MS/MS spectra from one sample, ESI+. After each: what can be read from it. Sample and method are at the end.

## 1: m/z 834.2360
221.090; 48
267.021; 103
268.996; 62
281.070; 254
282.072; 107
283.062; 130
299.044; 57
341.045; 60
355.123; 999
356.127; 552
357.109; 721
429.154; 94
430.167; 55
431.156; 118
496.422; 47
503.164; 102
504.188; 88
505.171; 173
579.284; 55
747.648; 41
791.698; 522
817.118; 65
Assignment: Reads as siloxane background ion. A better scan would help confirm this. Confidence 0.93. Retention time: 65.1 min.

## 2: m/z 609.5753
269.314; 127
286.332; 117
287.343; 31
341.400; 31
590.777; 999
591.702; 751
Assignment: Reads as inorganic or metal-containing ion. Confidence 0.80. Retention time: 65.4 min.

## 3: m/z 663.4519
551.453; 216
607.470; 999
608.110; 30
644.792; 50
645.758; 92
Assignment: The ion is C42H64O4P+. A better scan would help confirm this. Retention time: 65.5 min.

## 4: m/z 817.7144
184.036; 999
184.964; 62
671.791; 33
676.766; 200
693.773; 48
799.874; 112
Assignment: A weak lead: SM 42:0;O2, C47H97N2O6P, [M+H]+. Another ion of the same compound would help confirm this. Confidence 0.65. Retention time: 65.4 min.
Annotated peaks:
184.036 = C4H11NO5P+

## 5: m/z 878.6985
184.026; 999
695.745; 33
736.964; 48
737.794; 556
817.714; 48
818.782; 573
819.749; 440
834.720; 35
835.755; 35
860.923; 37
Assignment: Ion formula probably C52H97NO7P+. A better scan would help confirm this. Retention time: 64.9 min.

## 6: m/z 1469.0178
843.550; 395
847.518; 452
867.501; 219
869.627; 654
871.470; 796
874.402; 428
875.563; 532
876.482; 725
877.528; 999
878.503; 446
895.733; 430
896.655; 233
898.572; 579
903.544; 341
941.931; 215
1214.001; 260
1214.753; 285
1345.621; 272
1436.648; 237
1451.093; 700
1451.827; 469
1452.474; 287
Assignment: Ion formula probably C81H148NO17P2+. A better scan would help confirm this. Some main peaks are unassigned, so the spectrum may be mixed. Retention time: 65.3 min.

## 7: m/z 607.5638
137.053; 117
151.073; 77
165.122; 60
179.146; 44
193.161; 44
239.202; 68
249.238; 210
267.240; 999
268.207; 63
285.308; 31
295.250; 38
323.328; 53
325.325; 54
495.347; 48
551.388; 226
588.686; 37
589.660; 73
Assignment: The ion is C39H75O4+. A better scan would help confirm this. Retention time: 65.1 min.

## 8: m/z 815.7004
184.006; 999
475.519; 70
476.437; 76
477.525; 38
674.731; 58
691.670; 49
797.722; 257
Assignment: Ion formula probably C47H96N2O6P+. A better scan would help confirm this. Retention time: 65.0 min.

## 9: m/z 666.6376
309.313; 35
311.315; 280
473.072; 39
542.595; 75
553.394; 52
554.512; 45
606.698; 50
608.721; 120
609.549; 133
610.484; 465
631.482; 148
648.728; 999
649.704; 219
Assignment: Ion formula probably C42H84NO4+. Some main peaks are unassigned, so the spectrum may be mixed. Retention time: 64.8 min.

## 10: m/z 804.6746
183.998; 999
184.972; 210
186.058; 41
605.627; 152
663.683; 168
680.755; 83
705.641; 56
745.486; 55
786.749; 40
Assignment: Ion formula probably C46H93NO7P+. What was isolated is the M+2 isotope of that ion. Retention time: 64.7 min.

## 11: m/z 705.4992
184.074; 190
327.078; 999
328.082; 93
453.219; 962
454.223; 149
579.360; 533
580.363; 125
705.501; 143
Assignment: Ion formula probably C45H70O4P+. Confidence 0.67. Retention time: 64.8 min.
Annotated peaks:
327.078 = C18H16O4P+
453.219 = C27H34O4P+
579.360 = C36H52O4P+
705.501 = C45H70O4P+ precursor
Ranked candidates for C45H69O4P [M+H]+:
tris(2-nonylphenyl) phosphate, CCCCCCCCCc1ccccc1OP(=O)(Oc1ccccc1CCCCCCCCC)Oc1ccccc1CCCCCCCCC 0.09
tris[2-(7-methyloctyl)phenyl] phosphate, CC(C)CCCCCCc1ccccc1OP(=O)(Oc1ccccc1CCCCCCC(C)C)Oc1ccccc1CCCCCCC(C)C 0.07
tris(4-nonylphenyl) phosphate, CCCCCCCCCc1ccc(OP(=O)(Oc2ccc(CCCCCCCCC)cc2)Oc2ccc(CCCCCCCCC)cc2)cc1 0.07
CCCCCCC(C)(C)c1ccc(OP(=O)(Oc2ccc(C(C)(C)CCCCCC)cc2)Oc2ccc(C(C)(C)CCCCCC)cc2)cc1 (in silico) 0.04
something else 0.73

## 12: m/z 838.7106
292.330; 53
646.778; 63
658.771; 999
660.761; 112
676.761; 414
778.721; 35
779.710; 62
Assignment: The ion is C50H96NO8+. A better scan would help confirm this. Some main peaks are unassigned, so the spectrum may be mixed. Retention time: 64.5 min.

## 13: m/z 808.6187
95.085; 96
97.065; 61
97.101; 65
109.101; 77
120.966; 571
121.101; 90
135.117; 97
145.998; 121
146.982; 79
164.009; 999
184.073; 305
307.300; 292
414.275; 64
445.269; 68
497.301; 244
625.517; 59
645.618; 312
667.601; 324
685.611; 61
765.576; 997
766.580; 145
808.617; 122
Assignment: Ion formula probably C47H87NO7P+. Likely class: Glycerophospholipids. Confidence 0.80. Retention time: 64.9 min.
Annotated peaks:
95.085 = C7H11+
97.065 = C6H9O+
97.101 = C7H13+
109.101 = C8H13+
121.101 = C9H13+
135.117 = C10H15+
184.073 = C5H15NO4P+
307.300 = C21H39O+
445.269 = C23H42O6P+
497.301 = C27H46O6P+
645.618 = C43H81O3+
667.601 = C45H79O3+
685.611 = C45H81O4+
765.576 = C45H82O7P+ (C2H5N lost)
808.617 = C47H87NO7P+ precursor

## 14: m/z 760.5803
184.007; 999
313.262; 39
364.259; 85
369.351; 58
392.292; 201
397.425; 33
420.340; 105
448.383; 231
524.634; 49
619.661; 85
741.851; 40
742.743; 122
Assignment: Ion formula probably C42H83NO8P+. A better scan would help confirm this. Confidence 0.68. Retention time: 65.3 min.
Annotated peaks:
369.351 = C27H45+
392.292 = C20H43NO4P+

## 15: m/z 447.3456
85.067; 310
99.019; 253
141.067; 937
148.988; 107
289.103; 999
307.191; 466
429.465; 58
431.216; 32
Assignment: Likely formula C28H46O4 ([M+H]+, ion C28H47O4+). Some main peaks are unassigned, so the spectrum may be mixed. Retention time: 64.7 min.

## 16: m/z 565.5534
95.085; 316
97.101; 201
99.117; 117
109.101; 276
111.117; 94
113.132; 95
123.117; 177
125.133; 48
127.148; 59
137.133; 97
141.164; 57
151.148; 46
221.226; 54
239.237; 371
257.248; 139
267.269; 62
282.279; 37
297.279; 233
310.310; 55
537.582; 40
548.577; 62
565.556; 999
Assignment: Ion formula probably C37H73O3+. Another ion of the same compound would help confirm this. Confidence 0.52. Retention time: 65.2 min.
Annotated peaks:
95.085 = C7H11+
97.101 = C7H13+
99.117 = C7H15+
109.101 = C8H13+
111.117 = C8H15+
113.132 = C8H17+
123.117 = C9H15+
125.133 = C9H17+
127.148 = C9H19+
137.133 = C10H17+
141.164 = C10H21+
151.148 = C11H19+
221.226 = C16H29+
239.237 = C16H31O+
257.248 = C16H33O2+
267.269 = C18H35O+
297.279 = C19H37O2+
565.556 = C37H73O3+ precursor

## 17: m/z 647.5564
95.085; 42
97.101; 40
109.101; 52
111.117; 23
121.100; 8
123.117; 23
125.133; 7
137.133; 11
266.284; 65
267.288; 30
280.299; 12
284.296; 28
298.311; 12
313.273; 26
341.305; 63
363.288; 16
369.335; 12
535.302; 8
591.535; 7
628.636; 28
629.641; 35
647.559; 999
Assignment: The ion is C39H76NaO5+. Likely class: Glycerolipids. Confidence 0.99. Retention time: 65.2 min.
Annotated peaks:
95.085 = C7H11+
97.101 = C7H13+
109.101 = C8H13+
111.117 = C8H15+
123.117 = C9H15+
125.133 = C9H17+
137.133 = C10H17+
313.273 = C19H37O3+
341.305 = C21H41O3+
363.288 = C21H40NaO3+
369.335 = C23H45O3+
647.559 = C39H76NaO5+ precursor

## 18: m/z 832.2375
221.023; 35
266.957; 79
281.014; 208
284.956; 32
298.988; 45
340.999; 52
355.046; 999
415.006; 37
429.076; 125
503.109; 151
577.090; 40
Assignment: Reads as siloxane background ion. A better scan would help confirm this. Confidence 0.93. Retention time: 65.1 min.

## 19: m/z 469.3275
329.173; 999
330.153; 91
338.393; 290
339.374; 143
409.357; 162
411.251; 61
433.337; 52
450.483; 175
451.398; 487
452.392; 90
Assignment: Ion formula probably C28H46NaO4+. Retention time: 64.6 min.

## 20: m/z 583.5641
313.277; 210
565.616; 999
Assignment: Ion formula probably C37H75O4+. A better scan would help confirm this. Some main peaks are unassigned, so the spectrum may be mixed. Retention time: 65.2 min.

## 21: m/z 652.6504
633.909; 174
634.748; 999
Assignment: Reads as inorganic or metal-containing ion. Confidence 0.65. Retention time: 64.5 min.

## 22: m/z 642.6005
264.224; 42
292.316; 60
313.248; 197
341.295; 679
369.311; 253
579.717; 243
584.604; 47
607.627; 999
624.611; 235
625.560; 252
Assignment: Ion formula probably C39H80NO5+. Retention time: 65.2 min.

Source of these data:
Sample origin: Homo sapiens
Instrument: LTQ Orbitrap Velos
Study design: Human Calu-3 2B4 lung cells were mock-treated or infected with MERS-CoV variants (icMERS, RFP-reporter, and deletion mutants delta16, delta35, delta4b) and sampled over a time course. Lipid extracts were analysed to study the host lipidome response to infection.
Method: lipidomics, positive mode
Treatment: icMERS-CoV infection
Time: 0 hours
Material: Calu-3 2B4 cells
Data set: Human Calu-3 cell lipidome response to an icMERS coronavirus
